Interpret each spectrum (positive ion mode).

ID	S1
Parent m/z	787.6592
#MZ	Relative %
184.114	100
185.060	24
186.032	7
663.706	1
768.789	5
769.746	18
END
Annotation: Ion formula probably C45H90N2O6P+. The selected precursor is its M+2 isotope peak. RT 1344 s.

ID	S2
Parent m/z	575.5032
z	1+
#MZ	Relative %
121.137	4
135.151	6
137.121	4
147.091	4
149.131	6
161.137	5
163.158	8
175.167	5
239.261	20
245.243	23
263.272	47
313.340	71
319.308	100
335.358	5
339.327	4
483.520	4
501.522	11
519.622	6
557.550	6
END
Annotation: Ion formula probably C37H67O4+. This scan alone may not settle the call. RT 1347 s.

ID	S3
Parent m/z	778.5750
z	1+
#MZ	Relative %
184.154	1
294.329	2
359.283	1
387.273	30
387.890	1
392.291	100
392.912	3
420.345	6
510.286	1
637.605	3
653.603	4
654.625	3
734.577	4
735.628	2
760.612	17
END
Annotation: Ion formula probably C45H81NO7P+. RT 1347 s.
Assigned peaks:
  392.291: C24H40O4+•

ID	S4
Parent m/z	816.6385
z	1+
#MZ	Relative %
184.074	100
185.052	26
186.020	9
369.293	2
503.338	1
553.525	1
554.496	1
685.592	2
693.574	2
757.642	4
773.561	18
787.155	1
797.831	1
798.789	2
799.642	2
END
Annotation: Tentatively the lipid PC 38:2 (C46H88NO8P, [M+H]+). The selected precursor is its M+2 isotope peak. RT 1349 s.

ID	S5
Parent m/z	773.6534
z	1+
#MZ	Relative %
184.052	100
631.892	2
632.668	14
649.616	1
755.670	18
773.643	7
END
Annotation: C44H90N2O6P+; most likely C44H89N2O6P as [M+H]+. No structure assigned. RT 1350 s.

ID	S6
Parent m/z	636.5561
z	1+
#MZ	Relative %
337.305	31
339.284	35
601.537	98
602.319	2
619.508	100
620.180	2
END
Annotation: Ion formula C39H74NO5+; adduct and structure open. This scan alone may not settle the call. Much of the strong signal is not assigned to this ion. RT 1350 s.

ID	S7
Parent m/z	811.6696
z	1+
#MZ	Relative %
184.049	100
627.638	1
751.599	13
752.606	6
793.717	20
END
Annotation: C47H92N2O6P+; most likely C47H91N2O6P as [M+H]+. No structure assigned. Likely class: Sphingolipids. This scan alone may not settle the call. RT 1352 s.
Assigned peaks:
  751.599: C45H84O6P+

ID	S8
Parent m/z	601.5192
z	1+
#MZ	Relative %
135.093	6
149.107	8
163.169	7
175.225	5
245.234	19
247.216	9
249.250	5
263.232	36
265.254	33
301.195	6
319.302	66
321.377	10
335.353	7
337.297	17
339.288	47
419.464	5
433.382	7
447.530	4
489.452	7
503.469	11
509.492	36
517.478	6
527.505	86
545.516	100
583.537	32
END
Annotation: Ion formula probably C39H69O4+. RT 1352 s.

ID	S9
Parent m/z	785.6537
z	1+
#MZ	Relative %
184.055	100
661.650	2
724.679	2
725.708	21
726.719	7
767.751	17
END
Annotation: Ion formula probably C45H90N2O6P+. This scan alone may not settle the call. Much of the strong signal is not assigned to this ion. RT 1352 s.

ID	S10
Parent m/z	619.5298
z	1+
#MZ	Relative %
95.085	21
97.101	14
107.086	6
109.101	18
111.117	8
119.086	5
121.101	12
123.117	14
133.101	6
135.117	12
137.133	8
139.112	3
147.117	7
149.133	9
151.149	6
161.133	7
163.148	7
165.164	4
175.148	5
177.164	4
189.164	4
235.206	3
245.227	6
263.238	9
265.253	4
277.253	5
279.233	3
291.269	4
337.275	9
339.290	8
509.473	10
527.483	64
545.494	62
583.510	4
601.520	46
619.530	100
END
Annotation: C39H71O5+; most likely C39H70O5 as [M+H]+. No structure assigned. RT 1355 s.
Assigned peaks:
  95.085: C7H11+
  97.101: C7H13+
  107.086: C8H11+
  109.101: C8H13+
  111.117: C8H15+
  119.086: C9H11+
  121.101: C9H13+
  123.117: C9H15+
  133.101: C10H13+
  135.117: C10H15+
  137.133: C10H17+
  139.112: C9H15O+
  147.117: C11H15+
  149.133: C11H17+
  151.149: C11H19+
  161.133: C12H17+
  163.148: C12H19+
  165.164: C12H21+
  175.148: C13H19+
  177.164: C13H21+
  189.164: C14H21+
  235.206: C16H27O+
  245.227: C18H29+
  263.238: C18H31O+
  265.253: C18H33O+
  277.253: C19H33O+
  279.233: C18H31O2+
  291.269: C20H35O+
  337.275: C21H37O3+
  339.290: C21H39O3+
  509.473: C36H61O+
  527.483: C36H63O2+
  545.494: C36H65O3+
  583.510: C39H67O3+
  601.520: C39H69O4+
  619.530: C39H71O5+ precursor

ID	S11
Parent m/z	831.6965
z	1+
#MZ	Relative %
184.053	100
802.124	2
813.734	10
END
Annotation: C47H96N2O7P+; most likely C47H95N2O7P as [M+H]+. No structure assigned. This scan alone may not settle the call. RT 1356 s.

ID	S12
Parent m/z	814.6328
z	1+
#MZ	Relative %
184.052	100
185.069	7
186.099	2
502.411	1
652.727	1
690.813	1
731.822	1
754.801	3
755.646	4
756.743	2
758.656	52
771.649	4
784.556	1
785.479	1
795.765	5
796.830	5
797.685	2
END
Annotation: C46H89NO8P+; most likely C46H88NO8P as [M+H]+. No structure assigned. This scan alone may not settle the call. RT 1357 s.

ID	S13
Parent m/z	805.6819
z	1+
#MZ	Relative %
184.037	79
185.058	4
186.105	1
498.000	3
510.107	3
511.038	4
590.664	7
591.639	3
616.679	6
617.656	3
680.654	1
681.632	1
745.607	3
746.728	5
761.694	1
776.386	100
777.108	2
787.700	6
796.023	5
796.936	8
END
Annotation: Ion formula probably C45H94N2O7P+. This scan alone may not settle the call. RT 1363 s.

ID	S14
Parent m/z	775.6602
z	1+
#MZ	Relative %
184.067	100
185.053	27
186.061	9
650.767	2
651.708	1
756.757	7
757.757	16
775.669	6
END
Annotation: Ion formula probably C44H90N2O6P+. The selected precursor is its M+2 isotope peak. RT 1364 s.

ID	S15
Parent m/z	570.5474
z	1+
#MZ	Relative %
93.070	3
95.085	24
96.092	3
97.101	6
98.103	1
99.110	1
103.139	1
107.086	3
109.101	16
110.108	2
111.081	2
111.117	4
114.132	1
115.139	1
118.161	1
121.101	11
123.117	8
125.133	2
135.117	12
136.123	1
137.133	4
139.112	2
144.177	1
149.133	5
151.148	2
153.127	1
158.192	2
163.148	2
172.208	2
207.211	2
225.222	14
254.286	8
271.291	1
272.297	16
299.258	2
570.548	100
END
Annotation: Ion formula probably C35H72NO4+. This scan alone may not settle the call. RT 1365 s.
Assigned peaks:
  93.070: C7H9+
  95.085: C7H11+
  97.101: C7H13+
  107.086: C8H11+
  109.101: C8H13+
  111.081: C7H11O+
  111.117: C8H15+
  121.101: C9H13+
  123.117: C9H15+
  125.133: C9H17+
  135.117: C10H15+
  137.133: C10H17+
  139.112: C9H15O+
  149.133: C11H17+
  151.148: C11H19+
  153.127: C10H17O+
  163.148: C12H19+
  207.211: C15H27+
  225.222: C15H29O+
  299.258: C18H35O3+
  570.548: C35H72NO4+ precursor

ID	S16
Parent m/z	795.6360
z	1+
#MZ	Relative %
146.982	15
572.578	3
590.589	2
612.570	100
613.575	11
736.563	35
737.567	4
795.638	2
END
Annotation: C44H89N2NaO6P+; most likely C44H89N2O6P as [M+Na]+. No structure assigned. RT 1365 s.
Assigned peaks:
  146.982: C2H5NaO4P+
  736.563: C41H80NNaO6P+
  795.638: C44H89N2NaO6P+ precursor

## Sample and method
Source: Homo sapiens
Acquired on: LTQ Velos ETD
Study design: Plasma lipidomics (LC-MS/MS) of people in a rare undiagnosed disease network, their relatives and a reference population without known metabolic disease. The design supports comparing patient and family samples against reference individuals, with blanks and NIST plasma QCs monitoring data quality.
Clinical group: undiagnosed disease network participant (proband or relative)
Material: blood plasma
Method: LC-MS/MS lipidomics positive mode
Project: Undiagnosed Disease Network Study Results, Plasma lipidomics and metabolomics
